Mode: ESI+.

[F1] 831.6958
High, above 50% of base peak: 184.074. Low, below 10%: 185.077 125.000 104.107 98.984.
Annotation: Peaks explained: 184.074 C5H15NO4P+, 125.000 C2H6O4P+. Ion C47H96N2O7P+, likely [M+H]+ of C47H95N2O7P; structure open. (p = 0.85). It comes off at 22.6 min.

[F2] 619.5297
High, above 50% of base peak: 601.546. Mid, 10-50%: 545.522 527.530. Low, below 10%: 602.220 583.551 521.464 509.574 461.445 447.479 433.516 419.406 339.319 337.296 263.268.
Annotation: Reads as inorganic or metal-containing ion. (p = 0.80). It comes off at 22.6 min.

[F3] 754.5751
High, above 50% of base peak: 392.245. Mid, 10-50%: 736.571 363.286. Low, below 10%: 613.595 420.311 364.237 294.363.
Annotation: Ion formula C43H81NO7P+; adduct and structure open. A better scan would help confirm this. It comes off at 22.7 min.

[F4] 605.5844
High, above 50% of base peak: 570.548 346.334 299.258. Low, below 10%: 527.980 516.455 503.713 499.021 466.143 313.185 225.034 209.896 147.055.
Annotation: Reads as inorganic or metal-containing ion. A better scan would help confirm this. (p = 0.78). It comes off at 22.7 min.

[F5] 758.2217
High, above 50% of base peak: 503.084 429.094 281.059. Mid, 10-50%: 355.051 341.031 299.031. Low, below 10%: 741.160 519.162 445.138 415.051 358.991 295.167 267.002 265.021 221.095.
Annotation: Reads as siloxane background ion. (p = 0.95). It comes off at 22.8 min.

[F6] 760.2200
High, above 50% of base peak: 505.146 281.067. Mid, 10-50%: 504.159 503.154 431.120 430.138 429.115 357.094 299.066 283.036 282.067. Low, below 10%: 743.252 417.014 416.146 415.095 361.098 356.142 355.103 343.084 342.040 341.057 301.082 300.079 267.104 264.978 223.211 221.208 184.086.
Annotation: Reads as siloxane background ion. A better scan would help confirm this. (p = 0.93). It comes off at 22.8 min.

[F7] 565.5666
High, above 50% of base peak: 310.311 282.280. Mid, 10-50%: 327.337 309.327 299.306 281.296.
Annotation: Likely N-[2-(hexadecanoylamino)ethyl]octadecanamide, CCCCCCCCCCCCCCCCCC(=O)NCCNC(=O)CCCCCCCCCCCCCCC or a close isomer (C36H72N2O2, [M+H]+). Likely class: Fatty Acyls. (p = 0.73). It comes off at 22.9 min.
Candidates for C36H72N2O2 [M+H]+, with the chance of each: N-[2-(hexadecanoylamino)ethyl]octadecanamide, CCCCCCCCCCCCCCCCCC(=O)NCCNC(=O)CCCCCCCCCCCCCCC 0.73; none of these 0.27

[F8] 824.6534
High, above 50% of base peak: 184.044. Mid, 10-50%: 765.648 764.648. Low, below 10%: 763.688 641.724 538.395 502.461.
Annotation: Ion formula probably C48H91NO7P+. A better scan would help confirm this. (p = 0.79). It comes off at 23.0 min.

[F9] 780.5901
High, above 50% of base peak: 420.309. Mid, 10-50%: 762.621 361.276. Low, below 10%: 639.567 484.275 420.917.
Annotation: Likely the lipid PE 40:3 (C45H84NO8P, [M+H-H2O]+). A better scan would help confirm this. (p = 0.71). It comes off at 23.1 min.

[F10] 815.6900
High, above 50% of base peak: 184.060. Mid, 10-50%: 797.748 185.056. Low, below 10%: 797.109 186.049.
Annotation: Ion formula probably C47H94N2O6P+. The selected precursor is its M+2 isotope peak. It comes off at 23.2 min.

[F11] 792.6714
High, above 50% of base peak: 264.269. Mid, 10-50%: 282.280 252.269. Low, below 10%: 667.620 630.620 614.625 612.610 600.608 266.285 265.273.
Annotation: Likely the lipid HexCer 42:2;O2 (C48H91NO8, [M+H-H2O]+). (p = 0.82). It comes off at 23.5 min.

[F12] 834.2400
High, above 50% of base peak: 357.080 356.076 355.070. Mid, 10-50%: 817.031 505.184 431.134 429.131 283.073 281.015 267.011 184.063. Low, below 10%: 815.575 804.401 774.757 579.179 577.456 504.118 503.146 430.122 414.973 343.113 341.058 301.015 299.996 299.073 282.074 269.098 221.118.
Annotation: Reads as siloxane background ion. A better scan would help confirm this. (p = 0.93). It comes off at 23.7 min.

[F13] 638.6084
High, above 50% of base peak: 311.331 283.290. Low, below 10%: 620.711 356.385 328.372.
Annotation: Ion formula probably C40H80NO4+. A better scan would help confirm this. (p = 0.71). It comes off at 23.9 min.

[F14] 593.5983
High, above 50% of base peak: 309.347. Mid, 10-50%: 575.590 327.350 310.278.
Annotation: Ion formula C38H77N2O2+; adduct and structure open. A better scan would help confirm this. Some main peaks are unassigned, so the spectrum may be mixed. It comes off at 24.0 min.

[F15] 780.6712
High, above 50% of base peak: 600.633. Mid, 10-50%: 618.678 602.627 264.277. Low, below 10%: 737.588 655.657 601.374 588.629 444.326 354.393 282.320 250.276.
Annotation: Ion formula C47H90NO7+; adduct and structure open. A better scan would help confirm this. It comes off at 24.1 min.

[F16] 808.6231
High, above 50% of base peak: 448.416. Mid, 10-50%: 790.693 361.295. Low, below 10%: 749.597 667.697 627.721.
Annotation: Ion formula C47H87NO7P+; adduct and structure open. Likely class: Glycerophospholipids. A better scan would help confirm this. (p = 0.97). It comes off at 24.2 min.

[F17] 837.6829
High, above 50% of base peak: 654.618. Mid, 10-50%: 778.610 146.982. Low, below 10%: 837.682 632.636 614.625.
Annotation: Fragment formulas: 778.610 C44H86NNaO6P+, 146.982 C2H5NaO4P+. Likely the lipid SM 42:1;O2 (C47H95N2O6P, [M+Na]+). (p = 0.83). It comes off at 24.2 min.

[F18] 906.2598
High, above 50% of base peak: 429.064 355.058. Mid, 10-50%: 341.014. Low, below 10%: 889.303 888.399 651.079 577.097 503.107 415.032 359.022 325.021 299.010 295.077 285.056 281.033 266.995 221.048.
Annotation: Reads as siloxane background ion. A better scan would help confirm this. (p = 0.93). It comes off at 24.2 min.

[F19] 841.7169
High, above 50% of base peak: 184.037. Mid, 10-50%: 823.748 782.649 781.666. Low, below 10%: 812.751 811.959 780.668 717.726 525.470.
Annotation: Likely the lipid SM 44:2;O2 (C49H97N2O6P, [M+H]+). A better scan would help confirm this. (p = 0.76). It comes off at 24.2 min.

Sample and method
MS platform: LTQ Velos ETD
Method: LC-MS/MS lipidomics, positive mode
Run type: pooled QC
Data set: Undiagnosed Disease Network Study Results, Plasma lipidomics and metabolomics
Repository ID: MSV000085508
